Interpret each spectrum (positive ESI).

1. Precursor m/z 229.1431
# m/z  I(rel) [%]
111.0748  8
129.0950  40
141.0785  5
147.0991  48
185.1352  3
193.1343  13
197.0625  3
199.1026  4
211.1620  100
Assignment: Best ion formula, uncertain: C12H21O4+. A better scan would help confirm this. Much of the strong signal is not assigned to this ion. Retention time: 8.3 min.

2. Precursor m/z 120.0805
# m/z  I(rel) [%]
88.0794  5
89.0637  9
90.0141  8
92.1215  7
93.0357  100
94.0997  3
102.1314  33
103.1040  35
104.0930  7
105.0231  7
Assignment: Best ion formula, uncertain: C8H10N+. A better scan would help confirm this. Much of the strong signal is not assigned to this ion. Retention time: 8.3 min.

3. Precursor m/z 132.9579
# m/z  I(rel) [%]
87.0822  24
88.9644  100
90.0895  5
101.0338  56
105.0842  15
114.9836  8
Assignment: Reads as inorganic or metal-containing ion. A better scan would help confirm this. (p = 0.73). Retention time: 8.3 min.

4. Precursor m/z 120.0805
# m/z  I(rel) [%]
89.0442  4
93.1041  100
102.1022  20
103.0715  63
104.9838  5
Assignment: Best ion formula, uncertain: C8H10N+. A better scan would help confirm this. Much of the strong signal is not assigned to this ion. Retention time: 8.2 min.

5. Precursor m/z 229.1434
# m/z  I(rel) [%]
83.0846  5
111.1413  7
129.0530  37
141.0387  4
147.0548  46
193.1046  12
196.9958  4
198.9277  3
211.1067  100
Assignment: The ion is C12H21O4+. A better scan would help confirm this. Much of the strong signal is not assigned to this ion. Retention time: 8.2 min.

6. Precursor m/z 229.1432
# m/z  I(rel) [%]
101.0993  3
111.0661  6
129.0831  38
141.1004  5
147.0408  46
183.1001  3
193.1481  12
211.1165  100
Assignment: Best ion formula, uncertain: C12H21O4+. A better scan would help confirm this. Much of the strong signal is not assigned to this ion. Retention time: 8.2 min.

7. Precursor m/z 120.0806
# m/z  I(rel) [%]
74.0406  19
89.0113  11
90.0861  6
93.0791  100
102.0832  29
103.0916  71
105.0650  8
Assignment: Best ion formula, uncertain: C8H10N+. A better scan would help confirm this. Much of the strong signal is not assigned to this ion. Retention time: 8.2 min.

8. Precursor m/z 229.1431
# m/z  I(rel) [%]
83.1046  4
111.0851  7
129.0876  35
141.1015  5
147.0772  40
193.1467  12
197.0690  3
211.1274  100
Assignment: Best ion formula, uncertain: C12H21O4+. A better scan would help confirm this. Much of the strong signal is not assigned to this ion. Retention time: 8.2 min.

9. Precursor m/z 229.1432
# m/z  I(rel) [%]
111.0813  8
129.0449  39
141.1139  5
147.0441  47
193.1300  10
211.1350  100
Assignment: The ion is C12H21O4+. A better scan would help confirm this. Retention time: 8.2 min.

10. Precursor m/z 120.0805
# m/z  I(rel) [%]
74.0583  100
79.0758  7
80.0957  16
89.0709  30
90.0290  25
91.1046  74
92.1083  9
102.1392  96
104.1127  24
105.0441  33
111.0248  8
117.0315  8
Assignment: Best ion formula, uncertain: C8H10N+. A better scan would help confirm this. Much of the strong signal is not assigned to this ion. Retention time: 8.3 min.

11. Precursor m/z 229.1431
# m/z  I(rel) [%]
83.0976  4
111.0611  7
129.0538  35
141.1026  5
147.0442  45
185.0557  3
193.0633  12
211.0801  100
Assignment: Best ion formula, uncertain: C12H21O4+. A better scan would help confirm this. Much of the strong signal is not assigned to this ion. Retention time: 8.3 min.

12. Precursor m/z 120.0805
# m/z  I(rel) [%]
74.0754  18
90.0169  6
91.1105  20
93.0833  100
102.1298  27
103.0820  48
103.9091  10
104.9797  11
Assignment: Best ion formula, uncertain: C8H10N+. A better scan would help confirm this. Much of the strong signal is not assigned to this ion. Retention time: 8.2 min.

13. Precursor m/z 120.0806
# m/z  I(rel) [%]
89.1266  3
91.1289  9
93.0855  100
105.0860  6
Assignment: Best ion formula, uncertain: C8H10N+. A better scan would help confirm this. Much of the strong signal is not assigned to this ion. Retention time: 8.2 min.

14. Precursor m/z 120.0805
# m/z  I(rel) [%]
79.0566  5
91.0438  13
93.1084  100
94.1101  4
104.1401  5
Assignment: Best ion formula, uncertain: C8H10N+. A better scan would help confirm this. Much of the strong signal is not assigned to this ion. Retention time: 8.1 min.

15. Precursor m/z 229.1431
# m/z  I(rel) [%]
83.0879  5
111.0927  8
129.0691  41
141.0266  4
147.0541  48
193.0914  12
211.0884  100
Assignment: The ion is C12H21O4+. A better scan would help confirm this. Much of the strong signal is not assigned to this ion. Retention time: 8.3 min.

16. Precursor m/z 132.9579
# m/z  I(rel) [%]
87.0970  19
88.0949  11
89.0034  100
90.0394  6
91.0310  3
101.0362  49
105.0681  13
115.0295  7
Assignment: Reads as inorganic or metal-containing ion. A better scan would help confirm this. (p = 0.75). Retention time: 8.3 min.

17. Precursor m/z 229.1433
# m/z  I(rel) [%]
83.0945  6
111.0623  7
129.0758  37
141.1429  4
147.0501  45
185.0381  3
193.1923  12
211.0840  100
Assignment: The ion is C12H21O4+. A better scan would help confirm this. Much of the strong signal is not assigned to this ion. Retention time: 8.2 min.

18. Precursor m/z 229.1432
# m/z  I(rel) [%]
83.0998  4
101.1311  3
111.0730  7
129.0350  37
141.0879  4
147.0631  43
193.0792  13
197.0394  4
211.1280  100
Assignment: Best ion formula, uncertain: C12H21O4+. A better scan would help confirm this. Much of the strong signal is not assigned to this ion. Retention time: 8.2 min.

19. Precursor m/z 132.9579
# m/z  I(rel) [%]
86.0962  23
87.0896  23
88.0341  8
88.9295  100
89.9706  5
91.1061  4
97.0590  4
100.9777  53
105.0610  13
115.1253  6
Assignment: Reads as inorganic or metal-containing ion. (p = 0.80). Retention time: 8.3 min.

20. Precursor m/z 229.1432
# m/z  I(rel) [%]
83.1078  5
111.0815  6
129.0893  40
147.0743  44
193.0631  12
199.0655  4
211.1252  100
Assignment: Best ion formula, uncertain: C12H21O4+. A better scan would help confirm this. Much of the strong signal is not assigned to this ion. Retention time: 8.2 min.

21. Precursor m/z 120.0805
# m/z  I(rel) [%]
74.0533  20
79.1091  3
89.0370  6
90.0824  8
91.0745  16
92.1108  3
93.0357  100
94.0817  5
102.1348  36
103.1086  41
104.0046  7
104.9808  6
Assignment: Best ion formula, uncertain: C8H10N+. A better scan would help confirm this. Much of the strong signal is not assigned to this ion. Retention time: 8.3 min.

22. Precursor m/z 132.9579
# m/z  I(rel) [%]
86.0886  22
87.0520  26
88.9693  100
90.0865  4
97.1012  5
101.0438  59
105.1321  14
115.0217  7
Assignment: Reads as inorganic or metal-containing ion. A better scan would help confirm this. (p = 0.69). Retention time: 8.3 min.

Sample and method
MS platform: LTQ Orbitrap Velos (Thermo Scientific)
Run details: run type: pooled QC
Project: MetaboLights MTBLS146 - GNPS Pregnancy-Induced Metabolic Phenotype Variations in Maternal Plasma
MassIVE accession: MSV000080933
